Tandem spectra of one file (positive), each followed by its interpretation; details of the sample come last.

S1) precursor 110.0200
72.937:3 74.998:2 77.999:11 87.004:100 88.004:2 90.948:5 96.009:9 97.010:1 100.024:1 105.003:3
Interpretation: Likely magnesium adduct ion: MgC2H4N3O+. Estimated probability 0.92. It comes off at 7.8 min.

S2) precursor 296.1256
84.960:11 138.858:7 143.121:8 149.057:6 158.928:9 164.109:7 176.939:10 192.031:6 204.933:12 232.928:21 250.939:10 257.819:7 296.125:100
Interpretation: Composition C16H19NNaO3+; not identified further. This ion alone may not settle the call. It comes off at 7.9 min.

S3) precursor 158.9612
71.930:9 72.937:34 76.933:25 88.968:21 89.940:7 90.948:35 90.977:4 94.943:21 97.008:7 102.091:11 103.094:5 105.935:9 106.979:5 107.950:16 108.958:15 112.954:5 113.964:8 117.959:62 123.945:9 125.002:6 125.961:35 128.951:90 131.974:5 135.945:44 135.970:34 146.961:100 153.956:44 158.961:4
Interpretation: Reads as inorganic or metal-containing ion. Estimated probability 0.80. It comes off at 7.9 min.

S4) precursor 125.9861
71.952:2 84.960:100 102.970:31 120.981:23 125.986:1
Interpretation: Likely calcium adduct ion: CaC3H4NO2+. Estimated probability 0.65. It comes off at 7.9 min.

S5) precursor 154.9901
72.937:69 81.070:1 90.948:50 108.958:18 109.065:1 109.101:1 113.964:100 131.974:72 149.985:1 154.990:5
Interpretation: Reads as inorganic or metal-containing ion. Estimated probability 0.80. It comes off at 7.9 min.

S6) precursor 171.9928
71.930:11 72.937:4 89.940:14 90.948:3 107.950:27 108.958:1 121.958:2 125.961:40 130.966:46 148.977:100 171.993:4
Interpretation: Reads as inorganic or metal-containing ion. Estimated probability 0.80. It comes off at 8.0 min.

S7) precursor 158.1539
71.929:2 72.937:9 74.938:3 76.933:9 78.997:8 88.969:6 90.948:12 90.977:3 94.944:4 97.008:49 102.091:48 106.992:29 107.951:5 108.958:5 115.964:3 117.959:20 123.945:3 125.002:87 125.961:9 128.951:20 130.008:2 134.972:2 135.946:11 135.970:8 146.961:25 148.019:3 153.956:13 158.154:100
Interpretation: Best ion formula, uncertain: C9H20NO+. Some main peaks are unassigned, so the spectrum may be mixed. It comes off at 8.0 min.

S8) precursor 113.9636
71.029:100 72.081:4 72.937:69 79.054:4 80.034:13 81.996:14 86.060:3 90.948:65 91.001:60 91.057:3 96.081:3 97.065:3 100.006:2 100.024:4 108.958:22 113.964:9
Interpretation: Likely iron adduct ion: FeC2H4NO+. Estimated probability 0.97. It comes off at 8.0 min.

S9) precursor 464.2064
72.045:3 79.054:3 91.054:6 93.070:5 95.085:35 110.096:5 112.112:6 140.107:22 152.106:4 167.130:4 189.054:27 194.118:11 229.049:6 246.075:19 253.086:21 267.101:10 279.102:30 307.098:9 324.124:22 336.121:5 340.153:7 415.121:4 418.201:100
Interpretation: [M+H]+ of C27H29NO6, probably Cc1c(Cc2ccccc2)c(=O)oc2cc(OCC(=O)NCC3CCC(C(=O)O)CC3)ccc12. Estimated probability 0.90. It comes off at 8.0 min.
Candidates for C27H29NO6 [M+H]+, with the chance of each: Cc1c(Cc2ccccc2)c(=O)oc2cc(OCC(=O)NCC3CCC(C(=O)O)CC3)ccc12 (0.90) | something else (0.10)
Fragment ions: 91.054 C7H7+ benzyl/tropylium | 93.070 C7H9+ (piece *Cc1ccccc1) | 95.085 C7H11+ | 110.096 C7H12N+ | 112.112 C7H14N+ | 140.107 C8H14NO+ | 152.106 C9H14NO+ | 189.054 C11H9O3+ | 194.118 C11H16NO2+ | 229.049 C13H9O4+ | 246.075 C13H12NO4+ | 253.086 C16H13O3+ | 267.101 C17H15O3+ (piece *Oc1ccc2c(C)c(Cc3ccccc3)c(=O)oc2c1) | 279.102 C18H15O3+ (piece *COc1ccc2c(C)c(Cc3ccccc3)c(=O)oc2c1) | 324.124 C19H18NO4+ (piece *NC(=O)COc1ccc2c(C)c(Cc3ccccc3)c(=O)oc2c1) | 340.153 C20H22NO4+ loss of C7H8O2 | 418.201 C26H28NO4+ loss of CH2O2

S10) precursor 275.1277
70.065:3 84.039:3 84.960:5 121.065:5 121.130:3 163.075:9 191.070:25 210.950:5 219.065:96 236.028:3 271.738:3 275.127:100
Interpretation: C16H19O4+; most likely C16H18O4 as [M+H]+. No structure assigned. Estimated probability 0.85. It comes off at 8.0 min.
Candidates for C16H18O4 [M+H]+, with the chance of each: Rutacultin, C=CC(C)(C)c1cc2cc(OC)c(OC)cc2oc1=O (0.11) | COc1cc2c(c3oc(=O)cc(C)c13)CCC(C)(C)O2 (0.03) | something else (0.86)
Fragment ions: 121.065 C8H9O+ loss of C8H10O3 | 163.075 C10H11O2+ loss of C6H8O2 | 191.070 C11H11O3+ loss of C5H8O | 219.065 C12H11O4+ loss of C4H8 | 275.127 precursor

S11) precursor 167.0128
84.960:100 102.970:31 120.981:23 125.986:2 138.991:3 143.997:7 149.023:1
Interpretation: Reads as inorganic or metal-containing ion. Estimated probability 0.80. It comes off at 8.0 min.

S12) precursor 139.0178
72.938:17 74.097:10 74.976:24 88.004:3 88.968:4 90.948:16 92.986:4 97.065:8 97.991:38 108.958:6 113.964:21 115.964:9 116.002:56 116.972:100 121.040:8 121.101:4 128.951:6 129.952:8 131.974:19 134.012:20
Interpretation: Reads as inorganic or metal-containing ion. Estimated probability 0.80. It comes off at 8.0 min.

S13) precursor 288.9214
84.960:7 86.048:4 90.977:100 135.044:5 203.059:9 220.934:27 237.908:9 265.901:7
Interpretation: Reads as inorganic or metal-containing ion. Estimated probability 0.80. It comes off at 8.1 min.

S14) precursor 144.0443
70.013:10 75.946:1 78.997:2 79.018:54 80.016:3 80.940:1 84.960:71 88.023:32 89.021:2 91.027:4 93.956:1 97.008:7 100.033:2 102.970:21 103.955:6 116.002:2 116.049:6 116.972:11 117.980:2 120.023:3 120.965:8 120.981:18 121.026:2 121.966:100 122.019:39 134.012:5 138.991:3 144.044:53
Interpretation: Best ion formula, uncertain: C9H6NO+. This spectrum alone may not be enough to confirm it. Some main peaks are unassigned, so the spectrum may be mixed. It comes off at 8.1 min.

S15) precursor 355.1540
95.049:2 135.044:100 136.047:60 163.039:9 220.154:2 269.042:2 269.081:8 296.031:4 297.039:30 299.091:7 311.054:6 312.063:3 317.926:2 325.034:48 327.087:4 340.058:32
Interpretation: Best ion formula, uncertain: C21H23O5+. It comes off at 8.2 min.

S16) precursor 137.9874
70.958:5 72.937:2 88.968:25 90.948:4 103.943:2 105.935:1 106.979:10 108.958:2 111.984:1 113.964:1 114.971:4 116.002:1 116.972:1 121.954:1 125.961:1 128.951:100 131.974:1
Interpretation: Reads as inorganic or metal-containing ion. Estimated probability 0.80. It comes off at 8.2 min.

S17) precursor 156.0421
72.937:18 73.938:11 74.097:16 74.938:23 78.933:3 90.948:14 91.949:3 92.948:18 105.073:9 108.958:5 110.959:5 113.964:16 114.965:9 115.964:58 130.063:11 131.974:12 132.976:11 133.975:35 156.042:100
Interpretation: Reads as inorganic or metal-containing ion. Estimated probability 0.80. It comes off at 8.2 min.

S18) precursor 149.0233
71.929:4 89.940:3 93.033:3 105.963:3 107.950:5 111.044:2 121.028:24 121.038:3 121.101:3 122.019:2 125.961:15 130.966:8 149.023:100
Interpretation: Reads as inorganic or metal-containing ion. Estimated probability 0.80. It comes off at 8.2 min.

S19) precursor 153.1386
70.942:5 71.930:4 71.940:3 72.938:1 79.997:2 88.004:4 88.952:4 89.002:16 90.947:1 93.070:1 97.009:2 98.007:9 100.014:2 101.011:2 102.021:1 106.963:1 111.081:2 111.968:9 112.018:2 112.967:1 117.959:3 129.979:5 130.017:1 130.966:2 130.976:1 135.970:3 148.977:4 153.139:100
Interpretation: Best ion formula, uncertain: C9H17N2+. This spectrum alone may not be enough to confirm it. It comes off at 8.2 min.

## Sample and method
Mass spectrometer: Q Exactive
Preparation in this study: Natural products mixture analysed on a Q Exactive with a 10 cm C18 column.
Study design: A mixture of natural products from the NIH collection was analysed by LC-MS on a Q Exactive.
Method: Q Exactive, C18 column 10 cm
Material: NIH natural products mixture
Dataset: NIH NP mixture UV
Keywords: NIH Natural products
